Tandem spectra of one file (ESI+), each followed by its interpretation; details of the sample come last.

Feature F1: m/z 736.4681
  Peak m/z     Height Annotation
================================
  182.0529         10
  181.0494         23  C9H9O4+
  177.1120         16 C8H17O4+
  173.1172         13 C9H17O3+
  133.0859         63 C6H13O3+
  129.0910         27 C7H13O2+
   89.0602        100  C4H9O2+
   87.0445         60  C4H7O2+
   85.0653         21   C5H9O+
   81.0340         10   C5H5O+
What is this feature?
Ion formula probably C33H70NO16+. RT 3.2 min.
Ranked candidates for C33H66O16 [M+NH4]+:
  C=CCOCCOCCOCCOCCOCCOCCOCCOCCOCCOCCOCCOCCOCCOCCOCCO (27%)
  C=C(C)OCCOCCOCCOCCOCCOCCOCCOCCOCCOCCOCCOCCOCCOCCOCCO (in silico) (3%)
  not listed (70%)

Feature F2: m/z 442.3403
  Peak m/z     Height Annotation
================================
  175.1329         38 C9H19O3+
  149.0961         14 C10H13O+
  143.1068         13 C8H15O2+
  125.0962         21  C8H13O+
  123.0806         16  C8H11O+
  117.0912        100 C6H13O2+
  109.0650         14   C7H9O+
  107.0858         16   C8H11+
   99.0444         23  C5H7O2+
   95.0859         14   C7H11+
Best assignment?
[M+NH4]+ of C21H44O8; probably PPG (7), CC(O)COC(C)COC(C)COC(C)COC(C)COC(C)COC(C)CO or a near isomer. RT 3.6 min.
Ranked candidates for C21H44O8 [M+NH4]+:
  PPG (7), CC(O)COC(C)COC(C)COC(C)COC(C)COC(C)COC(C)CO (43%)
  OCCCOCCCOCCCOCCCOCCCOCCCOCCCO (10%)
  CC(O)COCC(C)OCC(C)OCC(C)OCC(C)OCC(C)OCC(C)O (7%)
  not listed (40%)

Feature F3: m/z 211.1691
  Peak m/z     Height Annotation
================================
  166.1589         31
  153.0909         45 C9H13O2+ (C4H10 lost)
  149.1325         33 C11H17+ (C2H6O2 lost)
  149.0597        100
  137.0961         29 C9H13O+ (C4H10O lost)
  121.1014         27 C9H13+ (C4H10O2 lost)
  109.1015         23 C8H13+ (C5H10O2 lost)
  107.0858         49 C8H11+ (C5H12O2 lost)
  105.0338         59
   93.0703         24 C7H9+ (C6H14O2 lost)
What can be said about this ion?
Likely formula C13H22O2 ([M+H]+, ion C13H23O2+). RT 3.4 min.

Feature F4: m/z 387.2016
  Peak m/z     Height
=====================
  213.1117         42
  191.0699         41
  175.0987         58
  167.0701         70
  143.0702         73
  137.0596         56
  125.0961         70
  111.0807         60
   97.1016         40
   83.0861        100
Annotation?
Low-mass fragments fit 125.0961 C8H13O+, 111.0807 C7H11O+, 97.1016 C7H13+, 83.0861 C6H11+. Formula: undetermined. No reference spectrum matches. RT 3.5 min.

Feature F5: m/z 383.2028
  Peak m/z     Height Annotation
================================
  383.2023         32 C18H32NaO7+ (precursor)
  365.3160         41
  347.3052         38
  323.0908         39
  209.1169         39 C12H17O3+ (C6H15NaO4 lost)
  153.0545         39  C8H9O3+
  127.0754         31 C7H11O2+
  123.0805         25  C8H11O+
   99.0444        100  C5H7O2+
   95.0859         26   C7H11+
What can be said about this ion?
Ion formula probably C18H32NaO7+. This spectrum alone may not be enough to confirm it. RT 3.5 min.
Ranked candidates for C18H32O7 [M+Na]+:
  Tributyl citrate, CCCCOC(=O)CC(O)(CC(=O)OCCCC)C(=O)OCCCC (43%)
  not listed (57%)

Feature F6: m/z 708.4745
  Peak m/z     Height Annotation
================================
  177.1121         22 C8H17O4+
  133.0860         76 C6H13O3+
  131.0705          7 C6H11O3+
   95.0505          9
   89.0602        100  C4H9O2+
   87.0446         19  C4H7O2+
   83.0861         22   C6H11+
   83.0496          9   C5H7O+
   81.0341         15   C5H5O+
   79.0548          7    C6H7+
What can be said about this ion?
The ion is C32H70NO15+. A better scan would help confirm this. RT 3.3 min.

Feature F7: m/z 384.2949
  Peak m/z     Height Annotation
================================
  367.2696         21 C18H39O7+ (NH3 lost)
  351.2226         18
  211.1325         26 C12H19O3+ (C6H23NO4 lost)
  183.1016         17 C10H15O3+
  175.1352         38 C12H17N+•
  153.0909         26 C9H13O2+
  133.0860         20 C6H13O3+
  117.0912        100 C6H13O2+
   99.0444         30  C5H7O2+
   89.0602         32  C4H9O2+
Which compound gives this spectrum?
Ion formula probably C18H42NO7+. RT 3.3 min.

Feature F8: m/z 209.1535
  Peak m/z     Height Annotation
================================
  209.1534         76 C13H21O2+ (precursor)
  151.1116         42 C10H15O+ (C3H6O lost)
  149.0596        100
  135.1168         36 C10H15+ (C3H6O2 lost)
  135.0804         38 C9H11O+ (C4H10O lost)
  133.1012         62 C10H13+ (C3H8O2 lost)
  109.1014         44 C8H13+ (C5H8O2 lost)
  107.0858         51 C8H11+ (C5H10O2 lost)
  105.0338         47 C7H5O+ (C6H16O lost)
   99.0444         42 C5H7O2+ (C8H14 lost)
What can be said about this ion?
Likely formula C13H20O2 ([M+H]+, ion C13H21O2+). RT 3.3 min.
Ranked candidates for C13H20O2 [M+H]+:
  CC(=O)C=CC12OC1(C)CCCC2(C)C (9%)
  CC1=CC(=O)CC(C)(C)C1C=CC(C)O (6%)
  not listed (85%)

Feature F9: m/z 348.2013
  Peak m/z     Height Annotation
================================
  313.1639        100 C16H25O6+ (H2O + NH3 lost)
  295.1535         49 C16H23O5+ (2 H2O + NH3 lost)
  189.1120         72 C9H17O4+ (C7H13NO3 lost)
  125.0962         52  C8H13O+
  125.0598         47  C7H9O2+
  109.0650         26   C7H9O+
  107.0858         26   C8H11+
   99.0444         33  C5H7O2+
   97.1016         26   C7H13+
   97.0652         26   C6H9O+
What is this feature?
Ion formula probably C16H30NO7+. RT 3.3 min.

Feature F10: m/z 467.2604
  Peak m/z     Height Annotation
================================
  467.2601        100 C23H40NaO8+ (precursor)
  449.2516         15 C23H38NaO7+ (H2O lost)
  251.1252         38 C12H20NaO4+
  227.1276         14 C12H19O4+
  125.0963         18  C8H13O+
  123.0821         17
  107.0859         14   C8H11+
   99.0445         16  C5H7O2+
   89.0602         16  C4H9O2+
   83.0861         14   C6H11+
Identity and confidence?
Likely formula C23H40O8 ([M+Na]+, ion C23H40NaO8+). A better scan would help confirm this. RT 3.5 min.

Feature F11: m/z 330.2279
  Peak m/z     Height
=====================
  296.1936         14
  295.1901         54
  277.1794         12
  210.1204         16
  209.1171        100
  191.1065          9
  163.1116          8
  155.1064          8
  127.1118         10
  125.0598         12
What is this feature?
Likely formula C17H28O5 ([M+NH4]+, ion C17H32NO5+). Much of the strong signal is not assigned to this ion. RT 3.4 min.

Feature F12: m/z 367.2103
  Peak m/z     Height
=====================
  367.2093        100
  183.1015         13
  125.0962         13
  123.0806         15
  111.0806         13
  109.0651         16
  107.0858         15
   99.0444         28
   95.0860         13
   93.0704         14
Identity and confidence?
Candidate ion formulas, none certain: C20H31O6+ (score 0.88, explains 96%). Assuming C20H31O6+: assigned ions: 183.1015 C10H15O3+, 125.0962 C8H13O+, 123.0806 C8H11O+, 111.0806 C7H11O+, 109.0651 C7H9O+, 107.0858 C8H11+, 99.0444 C5H7O2+, 95.0860 C7H11+, 93.0704 C7H9+. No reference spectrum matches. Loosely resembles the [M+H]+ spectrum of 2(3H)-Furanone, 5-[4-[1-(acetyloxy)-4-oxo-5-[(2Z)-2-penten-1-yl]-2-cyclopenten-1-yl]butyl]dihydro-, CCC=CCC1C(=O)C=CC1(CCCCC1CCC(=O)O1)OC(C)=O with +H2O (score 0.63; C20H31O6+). RT 3.5 min.

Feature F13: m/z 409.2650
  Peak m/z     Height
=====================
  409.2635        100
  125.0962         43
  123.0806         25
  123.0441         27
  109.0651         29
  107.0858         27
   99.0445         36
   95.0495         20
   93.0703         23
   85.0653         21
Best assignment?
Low-mass fragments fit 125.0962 C8H13O+, 123.0806 C8H11O+, 123.0441 C7H7O2+, 109.0651 C7H9O+, 107.0858 C8H11+, 99.0445 C5H7O2+, 95.0495 C6H7O+, 93.0703 C7H9+, 85.0653 C5H9O+. Formula: undetermined. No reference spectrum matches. RT 3.5 min.

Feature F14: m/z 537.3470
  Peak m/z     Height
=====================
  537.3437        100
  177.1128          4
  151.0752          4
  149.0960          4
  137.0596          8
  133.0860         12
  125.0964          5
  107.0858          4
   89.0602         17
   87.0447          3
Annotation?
Low-mass fragments fit 133.0860 C6H13O3+, 125.0964 C8H13O+, 107.0858 C8H11+, 89.0602 C4H9O2+, 87.0447 C4H7O2+. Often a marker: 133.0860 (polyethylene glycol unit), 89.0602 (polyethylene glycol unit); isomers are possible. Formula: undetermined. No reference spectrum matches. RT 3.5 min.

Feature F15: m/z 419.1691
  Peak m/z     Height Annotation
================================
  383.1485         16 C22H23O6+ (2 H2O lost)
  331.1133         29
  330.1094        100 C18H18O6+•
  316.0894         14
  315.0858         61 C17H15O6+ (C5H12O2 lost)
  217.0858         31 C13H13O3+
  205.0858         34 C12H13O3+
  173.0596         25 C11H9O2+
  167.0702         54 C9H11O3+
   89.0602         14  C4H9O2+
Annotation?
[M+H]+ of C22H26O8; probably syringaresinol, COc1cc(C2OCC3C(c4cc(OC)c(O)c(OC)c4)OCC23)cc(OC)c1O or a near isomer. RT 3.3 min.
Ranked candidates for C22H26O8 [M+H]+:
  syringaresinol, COc1cc(C2OCC3C(c4cc(OC)c(O)c(OC)c4)OCC23)cc(OC)c1O (33%)
  not listed (67%)

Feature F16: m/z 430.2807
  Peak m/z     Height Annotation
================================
  349.2007         45 C20H29O5+ (C2H11NO2 lost)
  183.1017         58 C10H15O3+
  165.0910         53 C10H13O2+
  133.0861         51 C6H13O3+
  127.0754         40 C7H11O2+
  125.0962         43  C8H13O+
  123.0806         43  C8H11O+
  109.0650         56   C7H9O+
   99.0445        100  C5H7O2+
   89.0602         73  C4H9O2+
Annotation?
The ion is C22H40NO7+. A better scan would help confirm this. RT 3.4 min.

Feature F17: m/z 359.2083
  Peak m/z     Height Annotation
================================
  325.2000         48
  209.1567         56
  143.0703         70 C7H11O3+
  125.0962         68  C8H13O+
  123.0805         49  C8H11O+
  111.0807         45  C7H11O+
  109.0651         46   C7H9O+
  107.0858         56   C8H11+
   99.0444        100  C5H7O2+
   83.0861         48   C6H11+
Best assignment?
Ion formula probably C18H31O7+. Another ion of the same compound would help confirm this. RT 3.4 min.

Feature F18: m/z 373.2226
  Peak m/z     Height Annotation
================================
  373.2229         30 C19H33O7+ (precursor)
  198.1851        100
  189.1118         16 C9H17O4+ (C10H16O3 lost)
  175.0966         35 C8H15O4+ (C11H18O3 lost)
  125.0962         44  C8H13O+
  111.0807         36  C7H11O+
  107.0858         22   C8H11+
   97.1016         37   C7H13+
   83.0861         64   C6H11+
   79.0548         15    C6H7+
Identity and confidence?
Ion formula probably C19H33O7+. A better scan would help confirm this. RT 3.6 min.

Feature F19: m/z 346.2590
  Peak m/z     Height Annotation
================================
  312.2245         22
  311.2210         90 C18H31O4+ (H2O + NH3 lost)
  293.2106         66 C18H29O3+ (2 H2O + NH3 lost)
  275.2002         39 C18H27O2+ (H9NO3 lost)
  211.1690         22 C13H23O2+ (C5H13NO3 lost)
  193.1586         20
  155.1065         43 C9H15O2+ (C9H21NO3 lost)
  127.1118         38  C8H15O+
  125.0962        100  C8H13O+
  123.0805         22  C8H11O+
What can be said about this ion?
Likely formula C18H32O5 ([M+NH4]+, ion C18H36NO5+). RT 3.5 min.

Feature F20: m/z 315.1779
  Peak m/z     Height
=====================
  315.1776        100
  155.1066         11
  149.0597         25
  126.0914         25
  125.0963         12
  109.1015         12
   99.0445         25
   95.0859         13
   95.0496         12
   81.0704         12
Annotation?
Low-mass fragments fit 126.0914 C7H12NO+, 125.0963 C8H13O+, 109.1015 C8H13+, 99.0445 C5H7O2+, 95.0859 C7H11+, 95.0496 C6H7O+, 81.0704 C6H9+. Formula: undetermined. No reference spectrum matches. RT 3.5 min.

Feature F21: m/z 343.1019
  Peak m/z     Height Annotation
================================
  227.1675          8
  209.1534         13
  183.1015          9 C10H15O3+ (C5H4O6 lost)
  182.0529         12
  181.0495        100 C9H9O4+ (C6H10O5 lost)
  127.1118          9  C8H15O+
  125.0962          9  C8H13O+
  123.0806         11  C8H11O+
   99.0444         10  C5H7O2+
   95.0859          8   C7H11+
Identity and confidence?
Ion formula probably C15H19O9+. RT 3.4 min.

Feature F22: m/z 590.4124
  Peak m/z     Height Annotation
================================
  177.1121         24 C8H17O4+
  143.1066          8 C8H15O2+
  133.0860         57 C6H13O3+
  125.0963         10  C8H13O+
  109.0651         10   C7H9O+
  107.0860          7   C8H11+
   99.0445          8  C5H7O2+
   95.0497          9   C6H7O+
   89.0602        100  C4H9O2+
   87.0446         16  C4H7O2+
Best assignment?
Ion formula probably C27H60NO12+. A better scan would help confirm this. RT 3.4 min.

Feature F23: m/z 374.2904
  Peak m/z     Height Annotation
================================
  312.2245         26
  311.2212        100 C18H31O4+ (C2H9NO lost)
  293.2106         77 C18H29O3+ (C2H11NO2 lost)
  275.2003         27 C18H27O2+ (C2H13NO3 lost)
  211.1691         95 C13H23O2+ (C7H17NO3 lost)
  193.1586         59 C13H21O+ (C7H19NO4 lost)
  155.1066         27 C9H15O2+
  127.1117         25  C8H15O+
  125.0962         30  C8H13O+
  107.0858         32   C8H11+
Best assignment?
Ion formula probably C20H40NO5+. A better scan would help confirm this. RT 3.4 min.

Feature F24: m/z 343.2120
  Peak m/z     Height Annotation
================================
  291.2000         11
  182.0528         11
  181.0494        100 C9H9O4+ (C9H22O2 lost)
  131.0492         13   C9H7O+
  125.0963         11  C8H13O+
  109.0651         10   C7H9O+
  107.0858         12   C8H11+
  107.0494         21   C7H7O+
   99.0444         16  C5H7O2+
   95.0860         14   C7H11+
Which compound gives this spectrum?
Likely formula C18H30O6 ([M+H]+, ion C18H31O6+). A better scan would help confirm this. RT 3.3 min.

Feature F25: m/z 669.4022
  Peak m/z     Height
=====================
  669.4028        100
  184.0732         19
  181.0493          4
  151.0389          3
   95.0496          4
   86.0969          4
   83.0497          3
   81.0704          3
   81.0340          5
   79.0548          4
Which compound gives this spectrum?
Low-mass fragments fit 95.0496 C6H7O+, 86.0969 C5H12N+, 83.0497 C5H7O+, 81.0704 C6H9+, 81.0340 C5H5O+, 79.0548 C6H7+. Formula: undetermined. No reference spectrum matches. RT 3.2 min.

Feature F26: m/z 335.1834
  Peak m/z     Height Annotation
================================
  335.1826        100 C17H28NaO5+ (precursor)
  151.1116          5 C10H15O+ (C7H13NaO4 lost)
  125.0962         10  C8H13O+
  123.0806          7  C8H11O+
  109.0651          6   C7H9O+
  107.0858          6   C8H11+
   99.0445          6  C5H7O2+
   95.0860          6   C7H11+
   93.0703          5    C7H9+
   85.0653          6   C5H9O+
What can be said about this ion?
Likely formula C17H28O5 ([M+Na]+, ion C17H28NaO5+). A better scan would help confirm this. RT 3.5 min.

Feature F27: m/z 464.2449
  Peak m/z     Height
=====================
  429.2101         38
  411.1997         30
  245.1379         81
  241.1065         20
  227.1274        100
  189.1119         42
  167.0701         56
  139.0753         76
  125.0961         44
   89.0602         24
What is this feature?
Low-mass fragments fit 125.0961 C8H13O+, 89.0602 C4H9O2+. Often a marker: 89.0602 (polyethylene glycol unit); isomers are possible. Candidate ion formulas, none certain: C25H38NO5S+ (score 0.09, explains 93%). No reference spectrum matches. RT 3.5 min.

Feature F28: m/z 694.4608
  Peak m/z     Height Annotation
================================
  177.1122         14 C8H17O4+
  175.1328         11 C9H19O3+
  133.0860         43 C6H13O3+
  131.1068         26 C7H15O2+
  117.0912          8 C6H13O2+
   95.0496          6   C6H7O+
   89.0602        100  C4H9O2+
   87.0810         17  C5H11O+
   87.0446         11  C4H7O2+
   81.0341          7   C5H5O+
Best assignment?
Ion formula probably C31H68NO15+. RT 3.3 min.
Ranked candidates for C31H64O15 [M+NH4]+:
  CCCOCCOCCOCCOCCOCCOCCOCCOCCOCCOCCOCCOCCOCCOCCO (26%)
  not listed (74%)

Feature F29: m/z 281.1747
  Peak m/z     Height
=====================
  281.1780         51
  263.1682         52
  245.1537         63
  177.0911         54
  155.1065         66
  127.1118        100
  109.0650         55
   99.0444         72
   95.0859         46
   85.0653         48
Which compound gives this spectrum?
Precursor loses 2 H2O to 245.1537. Candidate ion formulas, none certain: C16H25O4+ (score 0.79, explains 95%). If right, neutral C16H24O4, [M+H]+. Assuming C16H25O4+: assigned ions: 245.1537 C16H21O2+, 177.0911 C11H13O2+, 155.1065 C9H15O2+, 127.1118 C8H15O+, 109.0650 C7H9O+, 99.0444 C5H7O2+, 95.0859 C7H11+, 85.0653 C5H9O+. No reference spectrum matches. RT 3.5 min.

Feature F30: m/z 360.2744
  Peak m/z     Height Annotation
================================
  251.1639        100
  169.1222         30 C10H17O2+ (C9H21NO3 lost)
  151.1117         31 C10H15O+
  133.1012         29  C10H13+
  125.0962         36  C8H13O+
  123.0806         26  C8H11O+
  107.0858         26   C8H11+
   99.0444         30  C5H7O2+
   95.0860         24   C7H11+
   93.0703         24    C7H9+
What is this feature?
Ion formula probably C19H38NO5+. Another ion of the same compound would help confirm this. RT 3.6 min.

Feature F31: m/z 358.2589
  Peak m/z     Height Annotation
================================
  295.1901         78 C17H27O4+ (C2H9NO lost)
  256.2271         34 C15H30NO2+ (C4H6O3 lost)
  209.1171        100
  155.1066         25 C9H15O2+
  153.0909         27 C9H13O2+
  125.0962         29  C8H13O+
  109.0651         25   C7H9O+
   99.0445         43  C5H7O2+
   95.0860         26   C7H11+
   95.0495         33   C6H7O+
What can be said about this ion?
Ion formula probably C19H36NO5+. A better scan would help confirm this. RT 3.4 min.

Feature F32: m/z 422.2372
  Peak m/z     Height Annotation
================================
  387.2009         89 C19H31O8+ (H2O + NH3 lost)
  245.1380         82 C12H21O5+ (C7H15NO4 lost)
  231.1223         90 C11H19O5+ (C8H17NO4 lost)
  227.1275         90 C12H19O4+ (C7H17NO5 lost)
  217.1068         64 C10H17O5+
  213.1119        100 C11H17O4+
  189.1120         52 C9H17O4+
  175.0965         56 C8H15O4+
  125.0962         43  C8H13O+
   83.0861         44   C6H11+
What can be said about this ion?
Ion formula probably C19H36NO9+. RT 3.5 min.

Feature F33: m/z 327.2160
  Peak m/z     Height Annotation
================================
  249.1846         72 C16H25O2+ (C2H6O3 lost)
  163.1116        100 C11H15O+ (C7H16O4 lost)
  155.1064         35 C9H15O2+ (C9H16O3 lost)
  127.1118         47  C8H15O+
  123.0806         31  C8H11O+
  109.0650         30   C7H9O+
  107.0858         42   C8H11+
   97.0652         32   C6H9O+
   95.0859         36   C7H11+
   93.0703         28    C7H9+
Annotation?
Likely formula C18H30O5 ([M+H]+, ion C18H31O5+). RT 3.5 min.

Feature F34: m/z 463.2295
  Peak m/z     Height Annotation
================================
  349.1798         16 C23H25O3+ (C2H10O5 lost)
  307.1690         21
  189.1300         14
  187.1116         24 C13H15O+
  173.0960         14 C12H13O+
  173.0597         27 C11H9O2+
  147.0804         15 C10H11O+
  133.0648         19   C9H9O+
  131.0492         29   C9H7O+
  107.0495        100   C7H7O+
What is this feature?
Tentatively OCC1OC(OC(CCCCc2ccc(O)cc2)CCc2ccc(O)cc2)C(O)C(O)C1O or a related isomer (C25H34O8, [M+H]+). RT 3.3 min.

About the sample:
Listed for the study as a whole: Homo sapiens, environmental samples
MS platform: Orbitrap (Q-Exactive)
Study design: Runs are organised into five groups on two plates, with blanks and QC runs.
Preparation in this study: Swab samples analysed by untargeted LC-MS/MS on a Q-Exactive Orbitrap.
Material: swab
